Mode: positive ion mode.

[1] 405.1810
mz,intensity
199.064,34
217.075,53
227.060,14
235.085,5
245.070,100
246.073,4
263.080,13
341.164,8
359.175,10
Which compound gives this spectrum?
Ranked ion formulas (unconfirmed): C16H29N4O6S+ 0.09. Neutral losses: CH2O2 to 359.175. Elutes at 54 s.

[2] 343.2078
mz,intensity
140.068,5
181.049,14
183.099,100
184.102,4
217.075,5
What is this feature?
Ion formula probably C16H32NaO6+. Elutes at 55 s.
Peak assignments: 183.099 C8H16NaO3+ (loss of C8H16O3)

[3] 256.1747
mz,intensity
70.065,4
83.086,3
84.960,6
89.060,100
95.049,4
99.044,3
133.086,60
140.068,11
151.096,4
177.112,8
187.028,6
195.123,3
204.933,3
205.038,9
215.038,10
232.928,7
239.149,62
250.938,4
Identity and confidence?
[M+NH4]+ of C10H22O6, probably pentaethylene glycol, OCCOCCOCCOCCOCCO. Class: Organooxygen compounds. Elutes at 56 s.
Chance of each structure for C10H22O6 [M+NH4]+: pentaethylene glycol, OCCOCCOCCOCCOCCO, p=0.88; something else, p=0.12
Peak assignments: 89.060 C4H9O2+ (loss of C6H17NO4); 177.112 C8H17O4+ (loss of C2H9NO2); 239.149 C10H23O6+ (loss of NH3)

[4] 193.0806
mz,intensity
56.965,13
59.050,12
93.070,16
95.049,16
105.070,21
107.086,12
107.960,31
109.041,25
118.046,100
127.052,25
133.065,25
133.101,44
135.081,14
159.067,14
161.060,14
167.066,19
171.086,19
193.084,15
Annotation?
Fragments with one fitting formula: 107.086 C8H11+, 105.070 C8H9+, 93.070 C7H9+, 59.050 C3H7O+. Elutes at 56 s.

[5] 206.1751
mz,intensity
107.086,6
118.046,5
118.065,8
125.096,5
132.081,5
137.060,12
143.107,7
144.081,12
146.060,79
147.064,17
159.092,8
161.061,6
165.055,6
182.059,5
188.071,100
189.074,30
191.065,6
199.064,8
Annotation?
Ion formula probably C10H24NO3+. Much of the strong signal is not assigned to this ion. Elutes at 56 s.

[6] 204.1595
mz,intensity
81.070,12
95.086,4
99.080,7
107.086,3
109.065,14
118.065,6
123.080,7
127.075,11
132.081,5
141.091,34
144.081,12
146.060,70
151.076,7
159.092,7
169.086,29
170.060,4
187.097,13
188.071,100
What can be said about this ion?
Ion formula probably C10H22NO3+. A better scan would help confirm this. Much of the strong signal is not assigned to this ion. Elutes at 57 s.

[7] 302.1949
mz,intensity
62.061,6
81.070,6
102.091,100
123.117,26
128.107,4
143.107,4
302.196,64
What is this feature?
[M+H]+ of C15H27NO5; best candidate, uncertain: CC1(C)CC(OC(=O)CCC(=O)O)CC(C)(C)N1CCO. Elutes at 58 s.
Chance of each structure for C15H27NO5 [M+H]+: CC1(C)CC(OC(=O)CCC(=O)O)CC(C)(C)N1CCO, p=0.65; CC1(C)CC(O)CC(C)(C)N1CCOC(=O)CCC(=O)O, p=0.05; CCON1C(C)(C)CC(OC(=O)CCC(=O)O)CC1(C)C, p=0.04; CC(O)N1C(C)(C)CC(OC(=O)CCC(=O)O)CC1(C)C, p=0.03; something else, p=0.23
Peak assignments: 62.061 C2H8NO+; 81.070 C6H9+; 102.091 C5H12NO+; 123.117 C9H15+ (loss of C6H13NO5); 128.107 C7H14NO+ (loss of C8H14O4); 302.196 precursor

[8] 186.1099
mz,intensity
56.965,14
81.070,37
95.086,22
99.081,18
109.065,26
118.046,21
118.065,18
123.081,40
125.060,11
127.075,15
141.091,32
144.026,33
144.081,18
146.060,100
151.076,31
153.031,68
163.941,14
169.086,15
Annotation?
Neutral losses: C5H8 to 118.046. Elutes at 59 s.

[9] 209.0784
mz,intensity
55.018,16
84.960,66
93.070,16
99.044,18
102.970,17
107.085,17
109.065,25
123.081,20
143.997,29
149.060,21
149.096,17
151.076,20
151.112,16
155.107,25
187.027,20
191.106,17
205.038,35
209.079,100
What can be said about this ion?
Composition C9H14NaO4+; not identified further. Another ion of the same compound would help confirm this. Elutes at 60 s.

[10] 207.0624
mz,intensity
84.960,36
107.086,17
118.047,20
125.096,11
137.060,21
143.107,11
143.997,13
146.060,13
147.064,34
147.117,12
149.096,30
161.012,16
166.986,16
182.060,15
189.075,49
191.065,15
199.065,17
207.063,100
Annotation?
Fragments with one fitting formula: 107.086 C8H11+. Elutes at 60 s.

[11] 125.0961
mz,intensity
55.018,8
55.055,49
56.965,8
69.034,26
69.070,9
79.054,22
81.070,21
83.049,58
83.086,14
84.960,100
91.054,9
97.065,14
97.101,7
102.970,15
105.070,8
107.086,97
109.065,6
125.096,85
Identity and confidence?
Ion formula probably C8H13O+. Possibly formed in the source. Elutes at 60 s.
Peak assignments: 55.018 C3H3O+ (loss of C5H10); 55.055 C4H7+ (loss of C4H6O); 69.034 C4H5O+ (loss of C4H8); 69.070 C5H9+ (loss of C3H4O); 79.054 C6H7+ (loss of C2H6O); 81.070 C6H9+ (loss of C2H4O); 83.049 C5H7O+ (loss of C3H6); 83.086 C6H11+ (loss of C2H2O); 91.054 C7H7+ (loss of CH6O); 97.065 C6H9O+ (loss of C2H4); 97.101 C7H13+ (loss of CO); 107.086 C8H11+ (loss of H2O); 109.065 C7H9O+ (loss of CH4)

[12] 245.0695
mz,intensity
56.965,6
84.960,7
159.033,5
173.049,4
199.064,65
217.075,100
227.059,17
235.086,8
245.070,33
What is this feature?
Likely metal adduct ion. Elutes at 60 s.

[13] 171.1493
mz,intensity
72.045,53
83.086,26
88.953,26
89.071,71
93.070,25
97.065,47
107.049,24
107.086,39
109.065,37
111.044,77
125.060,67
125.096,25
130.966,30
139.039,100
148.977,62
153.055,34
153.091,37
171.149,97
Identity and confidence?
Ion formula probably C9H19N2O+. Much of the strong signal is not assigned to this ion. Elutes at 61 s.

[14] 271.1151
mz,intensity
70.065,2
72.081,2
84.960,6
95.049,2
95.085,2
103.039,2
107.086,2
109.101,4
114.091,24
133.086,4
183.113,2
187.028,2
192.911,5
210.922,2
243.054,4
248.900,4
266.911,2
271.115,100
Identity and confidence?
Ion formula probably C11H20NaO6+. Elutes at 61 s.

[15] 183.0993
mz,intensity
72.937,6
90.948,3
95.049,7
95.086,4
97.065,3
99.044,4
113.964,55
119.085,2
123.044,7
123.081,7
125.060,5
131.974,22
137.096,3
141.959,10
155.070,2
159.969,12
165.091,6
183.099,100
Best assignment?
Composition C6H11N6O+; not identified further. A better scan would help confirm this. Elutes at 62 s.

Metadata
Species: Homo sapiens
Mass spectrometer: Q Exactive
Preparation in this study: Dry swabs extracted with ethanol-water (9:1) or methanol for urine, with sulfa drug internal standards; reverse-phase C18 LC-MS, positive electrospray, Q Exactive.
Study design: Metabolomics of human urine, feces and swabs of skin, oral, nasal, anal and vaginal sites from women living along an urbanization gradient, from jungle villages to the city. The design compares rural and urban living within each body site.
Method: C18 positive ESI, Q Exactive
Extract: ethanol-water (9:1)
Clinical group: healthy
Material: nasal cavity
Study: Amerindians UrbanizationGradient
